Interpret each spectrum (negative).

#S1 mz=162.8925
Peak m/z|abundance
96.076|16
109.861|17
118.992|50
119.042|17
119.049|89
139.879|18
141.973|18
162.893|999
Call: Likely inorganic or metal-containing ion. This scan alone may not settle the call. (p = 0.78) The spectrum may be mixed. It comes off at 1806 s. Collision energy 21.5.

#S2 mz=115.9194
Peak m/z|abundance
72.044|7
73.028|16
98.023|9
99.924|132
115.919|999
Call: Likely inorganic or metal-containing ion. (p = 0.80). It comes off at 1806 s. Collision energy 21.5.

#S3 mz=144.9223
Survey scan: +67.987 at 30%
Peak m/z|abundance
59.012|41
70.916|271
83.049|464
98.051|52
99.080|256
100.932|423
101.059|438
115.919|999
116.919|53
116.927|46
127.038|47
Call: Likely inorganic or metal-containing ion. (p = 0.80). It comes off at 1806 s. Collision energy 21.5.

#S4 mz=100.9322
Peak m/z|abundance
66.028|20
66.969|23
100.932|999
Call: Likely inorganic or metal-containing ion. This scan alone may not settle the call. (p = 0.78). It comes off at 1807 s. Collision energy 21.5.

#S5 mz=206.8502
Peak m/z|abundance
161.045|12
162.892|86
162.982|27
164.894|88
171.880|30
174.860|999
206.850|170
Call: Likely inorganic or metal-containing ion. (p = 0.80) The spectrum may be mixed. It comes off at 1807 s. Collision energy 21.5.

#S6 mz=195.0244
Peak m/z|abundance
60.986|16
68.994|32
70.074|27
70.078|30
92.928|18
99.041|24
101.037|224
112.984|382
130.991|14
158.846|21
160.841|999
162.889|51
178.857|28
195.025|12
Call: Likely inorganic or metal-containing ion. (p = 0.80). It comes off at 1807 s. Collision energy 21.5.

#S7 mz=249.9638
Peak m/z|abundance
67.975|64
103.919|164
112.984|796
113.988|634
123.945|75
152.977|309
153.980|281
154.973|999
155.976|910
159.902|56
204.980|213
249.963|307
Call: Likely inorganic or metal-containing ion. (p = 0.80) The spectrum may be mixed. It comes off at 1807 s. Collision energy 21.5.

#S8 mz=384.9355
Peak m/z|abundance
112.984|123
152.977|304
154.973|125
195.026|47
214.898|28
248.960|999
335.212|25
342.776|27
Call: Likely inorganic or metal-containing ion. (p = 0.80) The spectrum may be mixed. It comes off at 1807 s. Collision energy 21.5.

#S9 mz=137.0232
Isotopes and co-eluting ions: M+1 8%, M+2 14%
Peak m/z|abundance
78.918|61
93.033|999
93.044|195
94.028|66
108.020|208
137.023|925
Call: Likely inorganic or metal-containing ion. This scan alone may not settle the call. (p = 0.78). It comes off at 1807 s. Collision energy 21.5.

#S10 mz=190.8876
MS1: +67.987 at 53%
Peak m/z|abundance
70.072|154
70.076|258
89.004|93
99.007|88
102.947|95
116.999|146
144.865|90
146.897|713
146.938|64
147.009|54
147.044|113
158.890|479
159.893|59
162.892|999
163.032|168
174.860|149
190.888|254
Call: Likely inorganic or metal-containing ion. (p = 0.80). It comes off at 1807 s. Collision energy 21.5.

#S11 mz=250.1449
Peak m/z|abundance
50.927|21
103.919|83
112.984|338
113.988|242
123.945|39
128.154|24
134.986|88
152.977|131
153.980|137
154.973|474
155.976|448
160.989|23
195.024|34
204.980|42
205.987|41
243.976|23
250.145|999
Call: Likely inorganic or metal-containing ion. (p = 0.80) The spectrum may be mixed. It comes off at 1807 s. Collision energy 21.5.

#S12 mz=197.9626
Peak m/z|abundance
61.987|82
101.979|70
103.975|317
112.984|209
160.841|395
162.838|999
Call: Likely inorganic or metal-containing ion. (p = 0.80) The spectrum may be mixed. It comes off at 1808 s. Collision energy 21.5.

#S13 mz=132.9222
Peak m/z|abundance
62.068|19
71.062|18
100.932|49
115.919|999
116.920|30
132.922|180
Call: Likely inorganic or metal-containing ion. This scan alone may not settle the call. (p = 0.78). It comes off at 1808 s. Collision energy 21.5.

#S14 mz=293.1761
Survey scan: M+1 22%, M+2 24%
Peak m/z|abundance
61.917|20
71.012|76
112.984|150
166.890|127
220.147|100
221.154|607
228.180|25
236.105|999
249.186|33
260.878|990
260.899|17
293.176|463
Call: Likely formula C17H26O4 ([M-H]-, ion C17H25O4-). This scan alone may not settle the call. (p = 0.86). It comes off at 1808 s. Collision energy 21.5.
Peak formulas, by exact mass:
  221.154 C14H21O2- (loss of C3H4O2)
  236.105 C13H16O4-•
  293.176 precursor

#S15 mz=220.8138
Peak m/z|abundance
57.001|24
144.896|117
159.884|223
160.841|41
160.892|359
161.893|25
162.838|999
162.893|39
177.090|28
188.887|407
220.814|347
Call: Likely inorganic or metal-containing ion. (p = 0.80) The spectrum may be mixed. It comes off at 1809 s. Collision energy 21.5.

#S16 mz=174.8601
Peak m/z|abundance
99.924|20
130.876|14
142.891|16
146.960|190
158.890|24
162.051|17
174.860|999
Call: Likely inorganic or metal-containing ion. (p = 0.80). It comes off at 1809 s. Collision energy 21.5.

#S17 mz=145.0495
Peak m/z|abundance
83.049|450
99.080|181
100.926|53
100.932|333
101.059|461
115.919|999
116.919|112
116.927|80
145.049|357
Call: Likely inorganic or metal-containing ion. This scan alone may not settle the call. (p = 0.78) The spectrum may be mixed. It comes off at 1809 s. Collision energy 21.5.

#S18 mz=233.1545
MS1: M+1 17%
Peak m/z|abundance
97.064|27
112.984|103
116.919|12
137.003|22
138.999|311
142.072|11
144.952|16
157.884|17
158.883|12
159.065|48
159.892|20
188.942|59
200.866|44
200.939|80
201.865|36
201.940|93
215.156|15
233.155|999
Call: Tentative composition C15H21O2-. Another ion of the same compound would help confirm this. It comes off at 1809 s. Collision energy 21.5.

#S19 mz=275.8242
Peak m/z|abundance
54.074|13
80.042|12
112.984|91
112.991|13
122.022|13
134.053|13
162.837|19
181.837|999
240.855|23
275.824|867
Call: Likely inorganic or metal-containing ion. This scan alone may not settle the call. (p = 0.78). It comes off at 1810 s. Collision energy 21.5.

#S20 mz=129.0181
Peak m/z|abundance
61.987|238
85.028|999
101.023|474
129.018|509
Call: Likely inorganic or metal-containing ion. This scan alone may not settle the call. (p = 0.78) The spectrum may be mixed. It comes off at 1810 s. Collision energy 21.5.

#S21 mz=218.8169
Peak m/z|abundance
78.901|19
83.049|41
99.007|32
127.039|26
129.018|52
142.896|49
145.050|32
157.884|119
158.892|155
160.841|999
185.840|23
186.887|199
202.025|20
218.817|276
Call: Likely inorganic or metal-containing ion. (p = 0.80) The spectrum may be mixed. It comes off at 1810 s. Collision energy 21.5.

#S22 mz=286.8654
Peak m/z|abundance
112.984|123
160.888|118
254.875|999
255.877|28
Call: Likely inorganic or metal-containing ion. This scan alone may not settle the call. (p = 0.78). It comes off at 1810 s. Collision energy 21.5.

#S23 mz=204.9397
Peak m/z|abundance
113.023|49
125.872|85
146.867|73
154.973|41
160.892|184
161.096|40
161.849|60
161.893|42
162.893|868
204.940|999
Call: Likely inorganic or metal-containing ion. (p = 0.80). It comes off at 1811 s. Collision energy 21.5.

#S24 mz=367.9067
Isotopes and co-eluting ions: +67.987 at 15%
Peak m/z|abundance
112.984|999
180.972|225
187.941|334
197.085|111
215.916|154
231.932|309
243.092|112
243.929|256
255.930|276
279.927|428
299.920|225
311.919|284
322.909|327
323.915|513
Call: Likely inorganic or metal-containing ion. (p = 0.80). It comes off at 1811 s. Collision energy 21.5.

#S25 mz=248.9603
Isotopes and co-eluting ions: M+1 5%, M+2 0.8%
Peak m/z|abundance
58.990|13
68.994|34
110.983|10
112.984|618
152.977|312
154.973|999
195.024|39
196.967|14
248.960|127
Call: Likely inorganic or metal-containing ion. (p = 0.80). It comes off at 1811 s. Collision energy 21.5.

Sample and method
Species: Solanum lycopersicum
Acquired on: Thermo Q Exactive Plus Orbitrap
Treatment: hypoxia (48 h waterlogging)
Material: roots
Strain: Moneymaker
Method: C30 reversed phase, negative mode
Extract: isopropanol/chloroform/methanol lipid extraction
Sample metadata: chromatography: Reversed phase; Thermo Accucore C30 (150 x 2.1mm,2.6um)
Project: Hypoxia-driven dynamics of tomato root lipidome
